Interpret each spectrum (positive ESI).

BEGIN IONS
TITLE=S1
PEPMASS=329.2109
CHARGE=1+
69.071 14 C5H9+
81.071 15 C6H9+
93.070 17 C7H9+
95.086 21 C7H11+
98.985 91
107.086 56 C8H11+
121.102 19 C9H13+
125.096 17 C8H13O+
133.101 15 C10H13+
193.122 41 C12H17O2+
209.117 16 C12H17O3+
217.122 32 C14H17O2+
231.138 30 C15H19O2+ (C6H10O lost)
259.169 15 C17H23O2+ (C4H6O lost)
271.169 85 C18H23O2+ (C3H6O lost)
272.173 17
273.148 18 C17H21O3+ (C4H8 lost)
286.156 40 C18H22O3+•
287.164 61 C18H23O3+ (C3H6 lost)
287.200 31 C19H27O2+ (C2H2O lost)
311.201 42 C21H27O2+ (H2O lost)
329.211 100 C21H29O3+ (precursor)
END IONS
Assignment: C21H29O3+; most likely C21H28O3 as [M+H]+. No structure assigned. (p = 0.82). RT = 0.9 min.
Ranked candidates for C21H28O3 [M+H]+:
  CCCCCc1cc(O)c2c(c1)OC(C)(C)C1=C2C(=O)C(C)CC1, p=0.08
  CCCCCc1cc(O)c2c(c1)OC(C)(C)C1=C2CC(C)CC1=O, p=0.08
  none of these, p=0.84

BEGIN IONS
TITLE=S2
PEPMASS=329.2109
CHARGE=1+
71.086 15 C5H11+
81.071 14 C6H9+
97.065 24 C6H9O+
98.985 26
107.086 89 C8H11+
109.102 82 C8H13+
123.117 17 C9H15+
125.096 17 C8H13O+
133.101 13 C10H13+
135.044 32 C8H7O2+
151.112 31 C10H15O+
181.122 14 C11H17O2+
193.122 63 C12H17O2+
201.091 13 C13H13O2+
205.122 100 C13H17O2+
207.102 20 C12H15O3+
231.138 11 C15H19O2+ (C6H10O lost)
233.153 16 C15H21O2+ (C6H8O lost)
259.170 19 C17H23O2+ (C4H6O lost)
271.169 21 C18H23O2+ (C3H6O lost)
272.173 12
313.216 44
END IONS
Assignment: C21H29O3+; most likely C21H28O3 as [M+H]+. No structure assigned. (p = 0.75). RT = 0.9 min

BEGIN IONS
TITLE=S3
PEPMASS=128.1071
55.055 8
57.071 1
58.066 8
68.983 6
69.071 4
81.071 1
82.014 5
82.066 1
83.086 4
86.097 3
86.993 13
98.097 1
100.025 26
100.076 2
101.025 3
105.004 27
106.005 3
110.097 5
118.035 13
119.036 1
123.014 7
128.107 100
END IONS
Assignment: Composition C7H14NO+; not identified further. RT = 0.9 min

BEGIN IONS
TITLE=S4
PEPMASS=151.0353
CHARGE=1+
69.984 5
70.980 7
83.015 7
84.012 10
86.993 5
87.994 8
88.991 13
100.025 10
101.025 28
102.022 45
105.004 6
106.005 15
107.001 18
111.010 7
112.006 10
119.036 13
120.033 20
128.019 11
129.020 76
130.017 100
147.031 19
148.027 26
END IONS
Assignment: Likely magnesium adduct ion: MgC5H7N2O2+. This scan alone may not settle the call. (p = 0.77). RT = 0.9 min

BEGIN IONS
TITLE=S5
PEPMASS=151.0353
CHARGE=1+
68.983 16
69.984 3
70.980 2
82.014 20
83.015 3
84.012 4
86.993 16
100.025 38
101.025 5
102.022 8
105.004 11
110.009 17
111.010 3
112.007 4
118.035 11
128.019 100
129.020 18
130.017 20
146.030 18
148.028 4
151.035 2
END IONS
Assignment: Likely magnesium adduct ion: MgC5H7N2O2+. (p = 0.79). RT = 0.9 min

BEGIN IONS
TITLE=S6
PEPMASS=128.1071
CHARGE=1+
55.055 2
58.066 4 C3H8N+ (C4H6O lost)
60.057 11
68.050 4 C4H6N+ (C3H8O lost)
70.066 16 C4H8N+ (C3H6O lost)
85.065 100 C5H9O+ (C2H5N lost)
85.077 64
86.061 4 C4H8NO+ (C3H6 lost)
86.069 4
86.080 4
96.081 16 C6H10N+ (CH4O lost)
97.077 6
110.072 23
110.096 4
111.092 2
128.107 56 C7H14NO+ (precursor)
END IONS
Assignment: C7H14NO+; most likely C7H13NO as [M+H]+. No structure assigned. (p = 0.75). RT = 1.1 min

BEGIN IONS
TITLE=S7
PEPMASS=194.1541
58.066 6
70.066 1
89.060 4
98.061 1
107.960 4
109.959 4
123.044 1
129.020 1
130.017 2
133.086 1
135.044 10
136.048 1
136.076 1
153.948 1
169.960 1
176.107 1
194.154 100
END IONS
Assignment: Best ion formula, uncertain: C12H20NO+. This spectrum alone may not be enough to confirm it. RT = 1.1 min

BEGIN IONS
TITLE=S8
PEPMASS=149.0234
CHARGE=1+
59.050 2
65.039 4 C5H5+ (C3O3 lost)
69.045 1
70.066 1
72.081 1
73.065 3
92.050 1
93.034 2 C6H5O+ (C2O2 lost)
93.071 1
97.008 2
104.026 1
105.034 1 C7H5O+ (CO2 lost)
105.963 1
107.019 2
111.045 1
111.067 4
112.075 3
113.842 1
121.029 16 C7H5O2+ (CO lost)
133.053 3
149.023 100 C8H5O3+ (precursor)
END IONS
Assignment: Best ion formula, uncertain: C8H5O3+. (p = 0.73). RT = 1.1 min

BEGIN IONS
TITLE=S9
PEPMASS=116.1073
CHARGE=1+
53.039 23 C4H5+ (C2H9NO lost)
55.055 7 C4H7+ (C2H7NO lost)
57.071 13 C4H9+ (C2H5NO lost)
58.066 82 C3H8N+ (C3H6O lost)
59.050 94 C3H7O+ (C3H7N lost)
59.074 43
60.056 6
72.045 47 C3H6NO+ (C3H8 lost)
72.081 42 C4H10N+ (C2H4O lost)
74.035 5
86.061 15 C4H8NO+ (C2H6 lost)
86.097 34 C5H12N+ (CH2O lost)
95.050 95
100.076 30 C5H10NO+ (CH4 lost)
100.112 33
101.060 100
105.045 15
END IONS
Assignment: Best ion formula, uncertain: C6H14NO+. May be an in-source fragment. (p = 0.82). RT = 1.1 min

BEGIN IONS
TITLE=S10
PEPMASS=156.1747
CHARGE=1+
55.055 2 C4H7+
58.066 28 C3H8N+ (C7H14 lost)
68.050 1
69.071 2 C5H9+ (C5H13N lost)
72.081 3 C4H10N+ (C6H12 lost)
74.097 2 C4H12N+ (C6H10 lost)
83.050 2
83.086 1 C6H11+ (C4H11N lost)
98.097 1
138.092 2
156.175 100 C10H22N+ (precursor)
END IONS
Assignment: Composition C10H22N+; not identified further. This scan alone may not settle the call. (p = 0.97). RT = 1.1 min

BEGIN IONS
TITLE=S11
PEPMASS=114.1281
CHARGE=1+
56.050 11 C3H6N+ (C4H10 lost)
57.046 2
58.066 100 C3H8N+ (C4H8 lost)
59.050 3
59.069 2
60.056 22
70.066 11 C4H8N+ (C3H8 lost)
71.050 7
71.086 13 C5H11+ (C2H5N lost)
72.045 7
72.082 9 C4H10N+ (C3H6 lost)
74.061 9
74.072 2
74.097 5 C4H12N+ (C3H4 lost)
84.045 14
86.061 5
98.097 5 C6H12N+ (CH4 lost)
99.081 8
100.076 7
END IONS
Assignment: C7H16N+; most likely C7H15N as [M+H]+. No structure assigned. This scan alone may not settle the call. (p = 0.89). RT = 1.1 min.
Ranked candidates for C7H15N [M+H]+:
  Azocane, C1CCCNCCC1, p=0.15
  hept-6-en-1-amine, C=CCCCCCN, p=0.05
  none of these, p=0.80

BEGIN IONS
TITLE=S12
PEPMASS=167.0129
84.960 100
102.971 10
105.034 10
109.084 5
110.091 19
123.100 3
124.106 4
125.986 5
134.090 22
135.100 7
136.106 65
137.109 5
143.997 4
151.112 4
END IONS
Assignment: Likely inorganic or metal-containing ion. This scan alone may not settle the call. (p = 0.78). RT = 1.1 min

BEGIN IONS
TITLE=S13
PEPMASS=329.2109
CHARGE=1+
71.086 16 C5H11+
98.985 100
103.039 14 C4H7O3+
107.086 53 C8H11+
109.102 19 C8H13+
121.101 18 C9H13+
125.096 17 C8H13O+
131.086 13 C10H11+
149.096 14 C10H13O+
193.122 31 C12H17O2+
207.102 15 C12H15O3+
209.117 15 C12H17O3+
217.121 22
231.138 21 C15H19O2+ (C6H10O lost)
259.169 13 C17H23O2+ (C4H6O lost)
271.169 68 C18H23O2+ (C3H6O lost)
273.148 16 C17H21O3+ (C4H8 lost)
286.156 36 C18H22O3+•
287.163 53 C18H23O3+ (C3H6 lost)
287.200 20 C19H27O2+ (C2H2O lost)
311.200 39 C21H27O2+ (H2O lost)
329.210 87 C21H29O3+ (precursor)
END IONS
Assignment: C21H29O3+; most likely C21H28O3 as [M+H]+. No structure assigned. (p = 0.82). RT = 1.2 min.
Ranked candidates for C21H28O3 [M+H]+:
  CCCCCc1cc(O)c2c(c1)OC(C)(C)C1=C2C(=O)C(C)CC1, p=0.08
  CCCCCc1cc(O)c2c(c1)OC(C)(C)C1=C2CC(C)CC1=O, p=0.08
  none of these, p=0.84

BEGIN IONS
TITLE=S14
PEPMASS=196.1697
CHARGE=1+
55.055 1 C4H7+
69.071 1 C5H9+
81.070 1 C6H9+
84.045 1 C4H6NO+
95.086 1 C7H11+
196.170 100 C12H22NO+ (precursor)
END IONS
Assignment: C12H22NO+; most likely C12H21NO as [M+H]+. No structure assigned. (p = 0.73). RT = 1.2 min.
Ranked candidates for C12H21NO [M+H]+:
  1-azacyclotridec-3-en-2-one, O=C1C=CCCCCCCCCCN1, p=0.09
  Cornifronin A, CCCCC(C)C=C(C)C=CC(N)=O, p=0.06
  (1,7,7-trimethyl-2-bicyclo[2.2.1]heptanyl) ethanimidate, CC(=N)OC1CC2CCC1(C)C2(C)C, p=0.04
  none of these, p=0.81

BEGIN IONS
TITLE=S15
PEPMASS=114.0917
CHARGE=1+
55.019 2 C3H3O+ (C3H9N lost)
55.055 3 C4H7+ (C2H5NO lost)
56.050 1 C3H6N+ (C3H6O lost)
58.029 1 C2H4NO+ (C4H8 lost)
60.056 1
68.050 2 C4H6N+ (C2H6O lost)
69.034 2 C4H5O+ (C2H7N lost)
69.071 7 C5H9+ (CH3NO lost)
70.066 2 C4H8N+ (C2H4O lost)
71.030 2
72.045 1 C3H6NO+ (C3H6 lost)
72.081 1 C4H10N+ (C2H2O lost)
79.055 5 C6H7+ (H2O + NH3 lost)
85.077 5
86.061 6 C4H8NO+ (C2H4 lost)
87.045 1
96.081 4 C6H10N+ (H2O lost)
97.065 1 C6H9O+ (NH3 lost)
97.076 1
114.092 100 C6H12NO+ (precursor)
END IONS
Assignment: [M+H]+ of C6H11NO, probably Caprolactam, OC1=NCCCCC1. (p = 0.77). RT = 1.2 min.
Ranked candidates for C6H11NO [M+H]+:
  Caprolactam, OC1=NCCCCC1, p=0.77
  none of these, p=0.23

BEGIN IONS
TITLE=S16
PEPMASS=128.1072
55.055 5 C4H7+ (C3H7NO lost)
58.066 3 C3H8N+ (C4H6O lost)
68.050 1 C4H6N+ (C3H8O lost)
69.034 3 C4H5O+ (C3H9N lost)
69.071 3 C5H9+ (C2H5NO lost)
70.066 2 C4H8N+ (C3H6O lost)
71.050 1 C4H7O+ (C3H7N lost)
82.066 3 C5H8N+ (C2H6O lost)
83.086 3 C6H11+ (CH3NO lost)
84.045 5 C4H6NO+ (C3H8 lost)
85.065 8 C5H9O+ (C2H5N lost)
85.077 4
86.061 6 C4H8NO+ (C3H6 lost)
86.097 2 C5H12N+ (C2H2O lost)
87.056 1
98.097 1 C6H12N+ (CH2O lost)
100.025 2
100.076 4 C5H10NO+ (C2H4 lost)
110.072 2
110.097 4 C7H12N+ (H2O lost)
111.055 2
128.107 100 C7H14NO+ (precursor)
END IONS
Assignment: C7H14NO+; most likely C7H13NO as [M+H]+. No structure assigned. (p = 0.74). RT = 1.2 min

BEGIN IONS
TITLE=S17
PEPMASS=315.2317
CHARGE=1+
81.071 15 C6H9+
93.070 37 C7H9+
94.074 11
107.086 9 C8H11+
109.101 8 C8H13+
123.044 7 C7H7O2+
123.117 6 C9H15+
124.120 6
135.117 20 C10H15+
136.120 24
181.123 8 C11H17O2+
182.126 10
193.122 100 C12H17O2+
194.126 48
208.142 7
222.156 6
232.141 6
233.153 6 C15H21O2+ (C6H10 lost)
234.157 10
236.172 12
259.169 7 C17H23O2+ (C4H8 lost)
260.173 24
END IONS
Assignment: Best ion formula, uncertain: C21H31O2+. This spectrum alone may not be enough to confirm it. (p = 0.58). RT = 1.2 min.
Ranked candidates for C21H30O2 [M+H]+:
  delta9-Tetrahydrocannabinol, CCCCCc1cc(O)c2c(c1)OC(C)(C)C1CCC(C)=CC21, p=0.09
  Cannabidiol, C=C(C)C1CCC(C)=CC1c1c(O)cc(CCCCC)cc1O, p=0.07
  none of these, p=0.84

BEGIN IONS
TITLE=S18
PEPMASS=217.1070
53.040 14 C4H5+
55.055 4 C4H7+
57.071 15 C4H9+
72.081 5
77.039 2
83.050 5 C5H7O+
89.060 12 C4H9O2+
95.050 44 C6H7O+
96.053 7
101.060 10 C5H9O2+
105.045 12
111.044 30 C6H7O2+
129.055 10 C6H9O3+ (C4H8O2 lost)
142.004 8
142.996 100
143.999 10
151.939 3
155.070 51 C8H11O3+ (C2H6O2 lost)
160.022 44
173.081 42 C8H13O4+ (C2H4O lost)
174.084 3
217.106 29 C10H17O5+ (precursor)
END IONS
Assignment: Best ion formula, uncertain: C10H17O5+. (p = 0.52). RT = 1.2 min

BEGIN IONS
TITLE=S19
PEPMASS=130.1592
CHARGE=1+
53.003 2
57.071 26 C4H9+ (C4H11N lost)
58.066 2 C3H8N+ (C5H12 lost)
60.056 8
69.070 2 C5H9+ (C3H11N lost)
70.066 5
71.061 5
72.045 8
72.082 3 C4H10N+ (C4H10 lost)
74.097 7 C4H12N+ (C4H8 lost)
84.045 9
84.081 6
85.102 41 C6H13+ (C2H7N lost)
86.060 9
88.076 2
97.008 8
99.056 4
103.087 2
112.076 6
113.071 2
114.055 3
130.159 100 C8H20N+ (precursor)
END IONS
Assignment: Best ion formula, uncertain: C8H20N+. (p = 0.87). RT = 1.2 min

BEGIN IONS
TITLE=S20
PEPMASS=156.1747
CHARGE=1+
55.055 5 C4H7+
58.066 31 C3H8N+ (C7H14 lost)
67.055 8 C5H7+ (C5H15N lost)
69.071 5 C5H9+ (C5H13N lost)
70.066 2 C4H8N+ (C6H14 lost)
72.081 4 C4H10N+ (C6H12 lost)
72.938 3
74.931 3
81.070 2 C6H9+ (C4H13N lost)
83.050 2
83.086 4 C6H11+ (C4H11N lost)
95.086 2
97.065 6
109.101 3
111.081 2
113.964 4
114.091 6
131.974 3
134.039 2
138.091 3
139.075 2
156.175 100 C10H22N+ (precursor)
END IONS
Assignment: Composition C10H22N+; not identified further. This scan alone may not settle the call. (p = 0.97). RT = 1.2 min

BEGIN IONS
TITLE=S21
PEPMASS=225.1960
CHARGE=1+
58.066 3
69.045 11 C3H5N2+
81.071 2
93.070 4
95.061 4
101.950 29
107.086 2
113.964 4
119.961 10
121.065 2
131.974 2
137.971 8
142.977 3
150.027 4
159.970 2
160.987 10
165.055 4
178.997 4
207.185 100 C13H23N2+ (H2O lost)
208.188 11
225.196 47 C13H25N2O+ (precursor)
END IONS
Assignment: C13H25N2O+; most likely C13H24N2O as [M+H]+. No structure assigned. (p = 0.80). RT = 1.3 min

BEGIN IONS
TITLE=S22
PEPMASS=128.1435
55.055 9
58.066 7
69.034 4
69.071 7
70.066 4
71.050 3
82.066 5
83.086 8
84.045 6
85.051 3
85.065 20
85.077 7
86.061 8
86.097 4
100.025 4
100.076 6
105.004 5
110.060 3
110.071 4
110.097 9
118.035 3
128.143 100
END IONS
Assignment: C8H18N+; most likely C8H17N as [M+H]+. No structure assigned. RT = 1.3 min

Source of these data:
Study organism: Water
Study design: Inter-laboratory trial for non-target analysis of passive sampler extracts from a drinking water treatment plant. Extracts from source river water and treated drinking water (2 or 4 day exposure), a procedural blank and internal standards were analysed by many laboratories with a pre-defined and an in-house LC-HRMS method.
Run details: method: in-house method, reversed-phase LC-HRMS; material: drinking water passive sampler extract
Tags: Network
